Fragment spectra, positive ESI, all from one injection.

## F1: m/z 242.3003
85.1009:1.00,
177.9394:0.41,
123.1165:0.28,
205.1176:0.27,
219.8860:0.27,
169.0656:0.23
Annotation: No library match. No formula scored well. It comes off at 8.3 min.

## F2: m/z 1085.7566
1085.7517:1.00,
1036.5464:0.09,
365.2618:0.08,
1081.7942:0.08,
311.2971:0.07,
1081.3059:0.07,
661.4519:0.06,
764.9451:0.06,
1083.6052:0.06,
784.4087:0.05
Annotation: Best ion formula, uncertain: C54H110NaO19+. Another ion of the same compound would help confirm this. It comes off at 7.0 min.

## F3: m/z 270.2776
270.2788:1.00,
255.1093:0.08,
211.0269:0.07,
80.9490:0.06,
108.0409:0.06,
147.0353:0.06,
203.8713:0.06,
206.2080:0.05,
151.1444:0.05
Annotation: Best ion formula, uncertain: C17H36NO+. A better scan would help confirm this. It comes off at 7.3 min.

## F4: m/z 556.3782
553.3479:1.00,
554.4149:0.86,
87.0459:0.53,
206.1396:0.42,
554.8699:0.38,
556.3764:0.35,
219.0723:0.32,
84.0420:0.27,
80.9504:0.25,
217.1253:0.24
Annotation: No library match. No formula scored well. It comes off at 9.6 min.

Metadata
Mass spectrometer: maXis
Study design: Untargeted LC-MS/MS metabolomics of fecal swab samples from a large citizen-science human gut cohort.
Sample: run type: blank
Study: AmericanGut3K dataset
Tags: Fecal
MassIVE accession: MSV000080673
